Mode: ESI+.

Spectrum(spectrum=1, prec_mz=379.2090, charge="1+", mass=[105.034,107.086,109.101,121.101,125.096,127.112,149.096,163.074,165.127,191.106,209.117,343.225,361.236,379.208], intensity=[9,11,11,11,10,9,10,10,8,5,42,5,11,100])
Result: Fragments with one fitting formula: 165.127 C11H17O+, 149.096 C10H13O+, 127.112 C8H15O+, 125.096 C8H13O+, 109.101 C8H13+, 107.086 C8H11+. tR 4.3 min.

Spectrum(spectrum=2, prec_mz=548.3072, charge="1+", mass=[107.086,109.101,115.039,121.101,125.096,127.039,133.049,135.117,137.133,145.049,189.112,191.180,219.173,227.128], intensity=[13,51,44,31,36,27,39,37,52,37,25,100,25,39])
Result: Fragments with one fitting formula: 145.049 C6H9O4+, 137.133 C10H17+, 135.117 C10H15+, 127.039 C6H7O3+, 125.096 C8H13O+, 115.039 C5H7O3+, 109.101 C8H13+, 107.086 C8H11+. tR 4.3 min.

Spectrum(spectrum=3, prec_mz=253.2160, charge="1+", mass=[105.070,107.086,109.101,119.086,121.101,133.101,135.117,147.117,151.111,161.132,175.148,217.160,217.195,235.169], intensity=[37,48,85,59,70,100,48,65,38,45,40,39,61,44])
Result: Fragments with one fitting formula: 151.111 C10H15O+, 135.117 C10H15+, 109.101 C8H13+, 107.086 C8H11+. tR 4.3 min.

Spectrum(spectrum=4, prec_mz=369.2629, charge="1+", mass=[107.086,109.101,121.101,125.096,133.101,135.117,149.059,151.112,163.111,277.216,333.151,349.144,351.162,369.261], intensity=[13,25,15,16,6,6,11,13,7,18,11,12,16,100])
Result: Fragments with one fitting formula: 163.111 C11H15O+, 151.112 C10H15O+, 135.117 C10H15+, 133.101 C10H13+, 125.096 C8H13O+, 109.101 C8H13+, 107.086 C8H11+. tR 4.5 min.

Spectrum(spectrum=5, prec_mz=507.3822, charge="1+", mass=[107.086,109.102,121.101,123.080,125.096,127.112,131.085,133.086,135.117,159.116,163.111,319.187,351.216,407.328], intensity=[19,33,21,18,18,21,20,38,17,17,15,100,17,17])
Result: Fragments with one fitting formula: 159.116 C12H15+, 135.117 C10H15+, 133.086 C6H13O3+, 131.085 C10H11+, 127.112 C8H15O+, 125.096 C8H13O+, 123.080 C8H11O+, 109.102 C8H13+, 107.086 C8H11+. Commonly read as 133.086 (polyethylene glycol unit), though other structures fit. tR 4.5 min.

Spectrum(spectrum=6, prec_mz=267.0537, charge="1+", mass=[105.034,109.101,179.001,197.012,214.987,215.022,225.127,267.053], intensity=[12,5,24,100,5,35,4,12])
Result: No confident match or formula. tR 4.8 min.

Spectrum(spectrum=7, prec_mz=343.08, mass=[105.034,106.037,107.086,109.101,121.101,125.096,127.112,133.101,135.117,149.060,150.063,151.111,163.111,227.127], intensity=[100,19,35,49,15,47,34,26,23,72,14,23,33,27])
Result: Fragments with one fitting formula: 135.117 C10H15+, 133.101 C10H13+, 127.112 C8H15O+, 125.096 C8H13O+, 109.101 C8H13+, 107.086 C8H11+. tR 4.9 min.

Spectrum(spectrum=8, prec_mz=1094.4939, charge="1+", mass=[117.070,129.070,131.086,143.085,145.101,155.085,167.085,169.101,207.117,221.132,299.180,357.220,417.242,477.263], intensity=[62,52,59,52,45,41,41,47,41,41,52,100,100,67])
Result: Fragments with one fitting formula: 169.101 C13H13+, 155.085 C12H11+, 145.101 C11H13+, 143.085 C11H11+, 131.086 C10H11+, 129.070 C10H9+, 117.070 C9H9+. tR 5.1 min.

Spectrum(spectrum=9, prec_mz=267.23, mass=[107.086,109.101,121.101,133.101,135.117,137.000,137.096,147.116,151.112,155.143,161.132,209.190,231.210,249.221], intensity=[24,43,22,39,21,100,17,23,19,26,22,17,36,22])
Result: Fragments with one fitting formula: 155.143 C10H19O+, 151.112 C10H15O+, 137.096 C9H13O+, 135.117 C10H15+, 109.101 C8H13+. tR 5.3 min.

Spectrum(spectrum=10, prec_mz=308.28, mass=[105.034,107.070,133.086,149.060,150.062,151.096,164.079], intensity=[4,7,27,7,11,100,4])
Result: Fragments with one fitting formula: 151.096 C6H15O4+, 107.070 C4H11O3+. tR 5.3 min.

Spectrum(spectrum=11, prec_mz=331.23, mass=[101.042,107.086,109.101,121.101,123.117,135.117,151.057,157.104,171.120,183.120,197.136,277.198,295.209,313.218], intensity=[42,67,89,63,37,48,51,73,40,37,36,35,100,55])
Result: Fragments with one fitting formula: 123.117 C9H15+, 109.101 C8H13+, 107.086 C8H11+. tR 5.4 min.

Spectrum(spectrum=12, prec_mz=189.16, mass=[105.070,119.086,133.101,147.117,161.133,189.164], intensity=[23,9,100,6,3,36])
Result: Not annotated. tR 5.4 min.

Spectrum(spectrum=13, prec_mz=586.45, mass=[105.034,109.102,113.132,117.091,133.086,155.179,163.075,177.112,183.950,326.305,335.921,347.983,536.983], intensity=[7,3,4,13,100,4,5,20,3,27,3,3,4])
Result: Fragments with one fitting formula: 133.086 C6H13O3+, 117.091 C6H13O2+. Commonly read as 133.086 (polyethylene glycol unit), though other structures fit. tR 5.5 min.

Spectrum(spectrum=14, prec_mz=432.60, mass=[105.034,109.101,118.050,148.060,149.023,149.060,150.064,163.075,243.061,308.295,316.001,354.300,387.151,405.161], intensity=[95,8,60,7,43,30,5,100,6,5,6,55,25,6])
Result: Fragments with one fitting formula: 148.060 C5H10NO4+, 118.050 C4H8NO3+, 109.101 C8H13+. tR 5.5 min.

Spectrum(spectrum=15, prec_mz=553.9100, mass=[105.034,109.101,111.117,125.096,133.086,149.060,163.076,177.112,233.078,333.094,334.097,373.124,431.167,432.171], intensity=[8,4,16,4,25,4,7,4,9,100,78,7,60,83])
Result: Fragments with one fitting formula: 133.086 C6H13O3+, 111.117 C8H15+. Commonly read as 133.086 (polyethylene glycol unit), though other structures fit. tR 5.5 min.

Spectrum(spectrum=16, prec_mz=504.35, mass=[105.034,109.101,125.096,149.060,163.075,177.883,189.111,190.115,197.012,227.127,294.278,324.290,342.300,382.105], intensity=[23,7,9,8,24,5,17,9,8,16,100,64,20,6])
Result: Fragments with one fitting formula: 125.096 C8H13O+, 109.101 C8H13+. tR 5.5 min.

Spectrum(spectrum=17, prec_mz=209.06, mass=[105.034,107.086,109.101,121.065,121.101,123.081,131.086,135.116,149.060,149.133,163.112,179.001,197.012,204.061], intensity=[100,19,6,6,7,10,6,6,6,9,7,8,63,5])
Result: The ion at 105.034 would be the monomer if this is a proton-bound dimer. Fragments with one fitting formula: 131.086 C10H11+. tR 5.6 min.

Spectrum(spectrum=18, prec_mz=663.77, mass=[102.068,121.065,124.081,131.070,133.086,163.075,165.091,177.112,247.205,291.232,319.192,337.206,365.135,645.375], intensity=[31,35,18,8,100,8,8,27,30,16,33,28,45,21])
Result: Fragments with one fitting formula: 165.091 C10H13O2+, 133.086 C6H13O3+, 131.070 C6H11O3+, 121.065 C8H9O+. Commonly read as 133.086 (polyethylene glycol unit), though other structures fit. tR 5.6 min.

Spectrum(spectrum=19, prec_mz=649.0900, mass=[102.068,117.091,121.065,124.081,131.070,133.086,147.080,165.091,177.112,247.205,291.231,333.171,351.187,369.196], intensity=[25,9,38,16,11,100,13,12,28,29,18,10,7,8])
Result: Fragments with one fitting formula: 133.086 C6H13O3+, 131.070 C6H11O3+, 121.065 C8H9O+, 117.091 C6H13O2+. Commonly read as 133.086 (polyethylene glycol unit), though other structures fit. tR 5.6 min.

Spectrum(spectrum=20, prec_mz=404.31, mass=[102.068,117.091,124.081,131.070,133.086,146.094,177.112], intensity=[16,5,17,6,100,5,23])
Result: Fragments with one fitting formula: 133.086 C6H13O3+, 131.070 C6H11O3+, 117.091 C6H13O2+. Commonly read as 133.086 (polyethylene glycol unit), though other structures fit. tR 6.1 min.

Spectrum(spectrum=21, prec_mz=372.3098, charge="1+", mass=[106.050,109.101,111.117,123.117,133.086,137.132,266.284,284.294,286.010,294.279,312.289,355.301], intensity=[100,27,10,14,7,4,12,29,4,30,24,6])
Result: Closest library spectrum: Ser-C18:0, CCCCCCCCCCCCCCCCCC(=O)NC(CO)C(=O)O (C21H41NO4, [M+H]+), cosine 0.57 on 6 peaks; too weak to name it. Fragments with one fitting formula: 133.086 C6H13O3+, 123.117 C9H15+, 111.117 C8H15+, 109.101 C8H13+, 106.050 C3H8NO3+. tR 6.5 min.

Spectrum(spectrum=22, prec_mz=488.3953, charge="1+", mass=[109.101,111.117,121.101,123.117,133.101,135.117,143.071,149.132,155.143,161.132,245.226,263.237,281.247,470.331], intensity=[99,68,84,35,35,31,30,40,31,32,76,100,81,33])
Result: Fragments with one fitting formula: 161.132 C12H17+, 155.143 C10H19O+, 149.132 C11H17+, 135.117 C10H15+, 133.101 C10H13+, 123.117 C9H15+, 111.117 C8H15+, 109.101 C8H13+. tR 6.7 min.

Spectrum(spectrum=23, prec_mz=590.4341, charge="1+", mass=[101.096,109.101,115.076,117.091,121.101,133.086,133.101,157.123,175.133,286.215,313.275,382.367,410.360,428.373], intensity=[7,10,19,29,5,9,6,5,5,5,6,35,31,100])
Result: Fragments with one fitting formula: 157.123 C9H17O2+, 133.101 C10H13+, 133.086 C6H13O3+, 117.091 C6H13O2+, 115.076 C6H11O2+, 109.101 C8H13+, 101.096 C6H13O+. tR 6.8 min.

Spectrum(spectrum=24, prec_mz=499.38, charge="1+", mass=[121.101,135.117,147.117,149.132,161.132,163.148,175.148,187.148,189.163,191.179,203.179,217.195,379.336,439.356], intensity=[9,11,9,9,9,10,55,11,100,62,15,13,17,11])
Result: Fragments with one fitting formula: 163.148 C12H19+, 161.132 C12H17+, 149.132 C11H17+, 147.117 C11H15+, 135.117 C10H15+. tR 6.8 min.

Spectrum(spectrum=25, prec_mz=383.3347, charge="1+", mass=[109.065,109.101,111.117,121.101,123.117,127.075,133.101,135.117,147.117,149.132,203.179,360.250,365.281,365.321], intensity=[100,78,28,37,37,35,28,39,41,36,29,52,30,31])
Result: Ion formula probably C23H44NO3+. The selected precursor is its M+1 isotope peak. Estimated probability 0.70. tR 6.9 min.

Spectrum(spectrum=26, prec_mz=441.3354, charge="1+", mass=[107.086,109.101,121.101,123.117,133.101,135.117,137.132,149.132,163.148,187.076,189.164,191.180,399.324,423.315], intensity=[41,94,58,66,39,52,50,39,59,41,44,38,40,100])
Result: Fragments with one fitting formula: 163.148 C12H19+, 149.132 C11H17+, 137.132 C10H17+, 135.117 C10H15+, 133.101 C10H13+, 123.117 C9H15+, 109.101 C8H13+, 107.086 C8H11+. tR 6.9 min.

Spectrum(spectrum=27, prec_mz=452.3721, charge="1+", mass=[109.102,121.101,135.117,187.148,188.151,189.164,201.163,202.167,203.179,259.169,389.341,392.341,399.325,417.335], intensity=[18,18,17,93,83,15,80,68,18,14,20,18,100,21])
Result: Fragments with one fitting formula: 135.117 C10H15+, 109.102 C8H13+. tR 7.0 min.

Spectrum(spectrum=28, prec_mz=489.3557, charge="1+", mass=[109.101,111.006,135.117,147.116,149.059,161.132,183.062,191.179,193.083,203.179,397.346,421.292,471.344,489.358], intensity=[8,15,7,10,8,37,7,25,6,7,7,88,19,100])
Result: Fragments with one fitting formula: 161.132 C12H17+, 147.116 C11H15+, 135.117 C10H15+, 109.101 C8H13+. tR 7.0 min.

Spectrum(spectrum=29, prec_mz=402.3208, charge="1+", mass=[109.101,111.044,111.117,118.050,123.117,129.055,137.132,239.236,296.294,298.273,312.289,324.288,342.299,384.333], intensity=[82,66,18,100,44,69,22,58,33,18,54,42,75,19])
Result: Fragments with one fitting formula: 137.132 C10H17+, 129.055 C6H9O3+, 123.117 C9H15+, 118.050 C4H8NO3+, 111.117 C8H15+, 111.044 C6H7O2+, 109.101 C8H13+. tR 7.0 min.

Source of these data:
Organisms in the study include: Homo sapiens, Felis catus
Acquired on: qExactive
Study design: Swab samples from skin, mouth, stool, fermented foods and household surfaces were collected from people who ferment foods at home, to study the chemical ecology of home food fermentation. Samples were analysed by untargeted LC-MS/MS within 48 hours of collection.
This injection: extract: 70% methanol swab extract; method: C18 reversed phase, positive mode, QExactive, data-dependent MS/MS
Title: Fermentation Festival Samples GNPS
Tags: Fermentation
Repository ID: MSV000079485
